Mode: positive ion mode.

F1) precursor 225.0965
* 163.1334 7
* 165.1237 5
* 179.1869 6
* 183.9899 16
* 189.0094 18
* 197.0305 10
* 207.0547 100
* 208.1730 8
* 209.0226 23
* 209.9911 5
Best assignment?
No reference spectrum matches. No confident formula. tR 64.2 min. CE 35.

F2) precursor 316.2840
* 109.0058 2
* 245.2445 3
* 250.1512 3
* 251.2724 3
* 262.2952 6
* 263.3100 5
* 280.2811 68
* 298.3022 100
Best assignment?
Tentative composition C18H38NO3+. A better scan would help confirm this. Some main peaks are unassigned, so the spectrum may be mixed. tR 64.5 min. CE 35.

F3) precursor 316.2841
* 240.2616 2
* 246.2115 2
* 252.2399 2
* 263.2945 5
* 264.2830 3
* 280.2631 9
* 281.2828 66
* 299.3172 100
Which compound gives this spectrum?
Tentative composition C18H38NO3+. Some main peaks are unassigned, so the spectrum may be mixed. tR 64.5 min. CE 35.

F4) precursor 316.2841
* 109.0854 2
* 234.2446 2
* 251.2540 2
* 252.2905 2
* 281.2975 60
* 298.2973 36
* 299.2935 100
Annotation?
Tentative composition C18H38NO3+. Some main peaks are unassigned, so the spectrum may be mixed. tR 64.5 min. CE 35.

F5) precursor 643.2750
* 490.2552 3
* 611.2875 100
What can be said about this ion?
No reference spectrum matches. Formula candidates: C29H48NaO12S+ 0.39. tR 65.1 min. CE 35.

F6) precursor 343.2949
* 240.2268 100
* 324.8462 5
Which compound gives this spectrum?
Tentative composition C19H39N2O3+. Some main peaks are unassigned, so the spectrum may be mixed. tR 65.5 min. CE 35.

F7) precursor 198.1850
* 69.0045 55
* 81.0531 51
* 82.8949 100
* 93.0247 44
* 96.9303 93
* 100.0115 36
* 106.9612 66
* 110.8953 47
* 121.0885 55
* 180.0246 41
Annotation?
Tentative composition C12H24NO+. Some main peaks are unassigned, so the spectrum may be mixed. tR 65.6 min. CE 35.

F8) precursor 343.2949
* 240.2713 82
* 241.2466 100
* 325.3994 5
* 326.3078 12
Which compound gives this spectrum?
Tentative composition C19H39N2O3+. A better scan would help confirm this. tR 65.6 min. CE 35.

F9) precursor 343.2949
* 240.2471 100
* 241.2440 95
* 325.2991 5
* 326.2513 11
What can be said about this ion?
Tentative composition C19H39N2O3+. A better scan would help confirm this. Some main peaks are unassigned, so the spectrum may be mixed. tR 65.6 min. CE 35.

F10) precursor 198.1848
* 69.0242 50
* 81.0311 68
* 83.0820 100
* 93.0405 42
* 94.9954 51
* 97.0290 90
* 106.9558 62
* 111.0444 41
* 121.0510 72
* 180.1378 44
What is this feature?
Tentative composition C12H24NO+. Some main peaks are unassigned, so the spectrum may be mixed. tR 66.1 min. CE 35.

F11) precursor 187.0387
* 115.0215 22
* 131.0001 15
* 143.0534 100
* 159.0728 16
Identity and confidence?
Likely inorganic or metal-containing ion. A better scan would help confirm this. tR 66.8 min. CE 35.

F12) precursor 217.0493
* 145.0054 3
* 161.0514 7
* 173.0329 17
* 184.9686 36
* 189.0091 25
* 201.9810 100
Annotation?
Tentative composition C12H9O4+. A better scan would help confirm this. Some main peaks are unassigned, so the spectrum may be mixed. tR 67.4 min. CE 35.

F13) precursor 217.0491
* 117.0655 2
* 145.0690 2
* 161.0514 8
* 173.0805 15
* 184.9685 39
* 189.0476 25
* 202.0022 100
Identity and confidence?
Tentative composition C12H9O4+. A better scan would help confirm this. Some main peaks are unassigned, so the spectrum may be mixed. tR 67.4 min. CE 35.

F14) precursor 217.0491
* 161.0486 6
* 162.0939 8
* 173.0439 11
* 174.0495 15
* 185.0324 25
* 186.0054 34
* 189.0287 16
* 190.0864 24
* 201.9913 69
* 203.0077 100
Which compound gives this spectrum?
Tentative composition C12H9O4+. A better scan would help confirm this. Some main peaks are unassigned, so the spectrum may be mixed. tR 67.5 min. CE 35.

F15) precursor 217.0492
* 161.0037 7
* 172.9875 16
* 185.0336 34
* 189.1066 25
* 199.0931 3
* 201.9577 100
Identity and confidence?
Tentative composition C12H9O4+. A better scan would help confirm this. Some main peaks are unassigned, so the spectrum may be mixed. tR 68.5 min. CE 35.

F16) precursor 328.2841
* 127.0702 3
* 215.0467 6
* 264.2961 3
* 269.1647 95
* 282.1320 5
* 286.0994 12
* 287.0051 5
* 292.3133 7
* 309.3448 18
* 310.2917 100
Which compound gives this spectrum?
Tentative composition C19H38NO3+. Some main peaks are unassigned, so the spectrum may be mixed. tR 68.8 min. CE 35.

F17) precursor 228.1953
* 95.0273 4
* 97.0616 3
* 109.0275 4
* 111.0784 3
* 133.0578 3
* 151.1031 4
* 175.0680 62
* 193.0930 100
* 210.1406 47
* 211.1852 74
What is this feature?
Tentative composition C13H26NO2+. Some main peaks are unassigned, so the spectrum may be mixed. tR 70.1 min. CE 35.

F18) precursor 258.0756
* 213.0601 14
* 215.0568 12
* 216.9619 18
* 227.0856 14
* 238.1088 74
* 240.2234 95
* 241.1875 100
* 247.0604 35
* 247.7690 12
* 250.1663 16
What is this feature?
The ion is C14H12NO4+. Another ion of the same compound would help confirm this. Some main peaks are unassigned, so the spectrum may be mixed. tR 71.5 min. CE 35.

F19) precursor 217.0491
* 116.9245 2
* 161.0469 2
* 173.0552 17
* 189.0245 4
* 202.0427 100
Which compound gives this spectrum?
The ion is C12H9O4+. A better scan would help confirm this. Some main peaks are unassigned, so the spectrum may be mixed. tR 71.5 min. CE 35.

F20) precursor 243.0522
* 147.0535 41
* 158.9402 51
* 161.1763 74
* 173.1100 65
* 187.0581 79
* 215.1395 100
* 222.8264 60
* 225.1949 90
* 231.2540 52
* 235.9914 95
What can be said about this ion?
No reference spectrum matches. No confident formula. tR 71.6 min. CE 35.

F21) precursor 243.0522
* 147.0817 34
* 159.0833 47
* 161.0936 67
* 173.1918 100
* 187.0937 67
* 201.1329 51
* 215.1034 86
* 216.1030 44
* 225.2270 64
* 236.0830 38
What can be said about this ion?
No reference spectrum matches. No confident formula. tR 71.7 min. CE 35.

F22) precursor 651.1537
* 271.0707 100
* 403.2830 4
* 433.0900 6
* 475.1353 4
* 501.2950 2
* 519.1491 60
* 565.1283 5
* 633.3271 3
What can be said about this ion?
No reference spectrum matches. Formula candidates: C23H32N4O16P+ 0.08. tR 71.9 min. CE 35.

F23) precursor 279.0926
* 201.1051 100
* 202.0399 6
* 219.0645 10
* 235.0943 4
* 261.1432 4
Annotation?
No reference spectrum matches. Formula candidates: C10H20N2O3PS+ 0.19. tR 71.9 min. CE 35.

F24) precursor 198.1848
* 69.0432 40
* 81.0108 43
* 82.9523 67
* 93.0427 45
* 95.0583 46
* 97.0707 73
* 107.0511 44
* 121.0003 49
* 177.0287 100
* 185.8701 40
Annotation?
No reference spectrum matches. No confident formula. tR 72.0 min. CE 35.

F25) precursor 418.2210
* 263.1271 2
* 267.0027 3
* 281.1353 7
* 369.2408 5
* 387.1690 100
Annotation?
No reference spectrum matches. Formula candidates: C23H32NO6+ 0.15. tR 72.3 min. CE 35.

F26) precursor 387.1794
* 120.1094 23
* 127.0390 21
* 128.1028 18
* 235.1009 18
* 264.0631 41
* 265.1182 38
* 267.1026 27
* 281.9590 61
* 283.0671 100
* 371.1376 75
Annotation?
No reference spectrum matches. No confident formula. Small ions: 127.0390 C6H7O3+. tR 72.4 min. CE 35.

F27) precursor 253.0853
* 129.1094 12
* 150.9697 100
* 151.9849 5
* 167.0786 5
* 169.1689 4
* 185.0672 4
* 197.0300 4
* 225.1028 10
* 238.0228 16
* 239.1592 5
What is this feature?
Tentative composition C16H13O3+. A better scan would help confirm this. Some main peaks are unassigned, so the spectrum may be mixed. tR 73.3 min. CE 35.

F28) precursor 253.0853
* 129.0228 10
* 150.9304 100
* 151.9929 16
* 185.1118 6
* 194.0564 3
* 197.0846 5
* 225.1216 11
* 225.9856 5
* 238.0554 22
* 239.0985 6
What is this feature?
Tentative composition C16H13O3+. A better scan would help confirm this. tR 73.3 min. CE 35.

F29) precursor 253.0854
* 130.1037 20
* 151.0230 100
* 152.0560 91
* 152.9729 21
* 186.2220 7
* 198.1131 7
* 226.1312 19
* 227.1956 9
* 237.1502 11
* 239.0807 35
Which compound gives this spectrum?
Tentative composition C16H13O3+. A better scan would help confirm this. Some main peaks are unassigned, so the spectrum may be mixed. tR 73.5 min. CE 35.

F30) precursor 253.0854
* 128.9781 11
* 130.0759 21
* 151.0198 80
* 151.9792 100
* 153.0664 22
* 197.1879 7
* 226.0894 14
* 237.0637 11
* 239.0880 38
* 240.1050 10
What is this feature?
Tentative composition C16H13O3+. A better scan would help confirm this. Some main peaks are unassigned, so the spectrum may be mixed. tR 73.5 min. CE 35.

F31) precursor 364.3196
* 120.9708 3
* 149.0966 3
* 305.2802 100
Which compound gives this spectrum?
Tentative composition C23H42NO2+. A better scan would help confirm this. Some main peaks are unassigned, so the spectrum may be mixed. tR 73.5 min. CE 35.

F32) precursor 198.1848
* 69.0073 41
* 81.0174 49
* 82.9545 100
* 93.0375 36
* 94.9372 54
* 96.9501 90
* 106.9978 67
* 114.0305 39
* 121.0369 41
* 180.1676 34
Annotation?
Tentative composition C12H24NO+. Some main peaks are unassigned, so the spectrum may be mixed. tR 73.7 min. CE 35.

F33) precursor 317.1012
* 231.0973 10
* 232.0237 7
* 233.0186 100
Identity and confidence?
The ion is C17H17O6+. A better scan would help confirm this. Some main peaks are unassigned, so the spectrum may be mixed. tR 74.7 min. CE 35.

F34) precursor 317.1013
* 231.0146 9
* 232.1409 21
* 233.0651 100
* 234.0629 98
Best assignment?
The ion is C17H17O6+. A better scan would help confirm this. Some main peaks are unassigned, so the spectrum may be mixed. tR 74.8 min. CE 35.

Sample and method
Listed for the study as a whole: Petroselinum crispum, blank sample
Acquired on: LTQ-FT (Thermo Fisher Scientific)
Run details: tissue: shoot; cultivar: Paramount; organism: Petroselinum crispum; treatment: cultivation shelf grown
Study: LC-MS analysis of parsley
Repository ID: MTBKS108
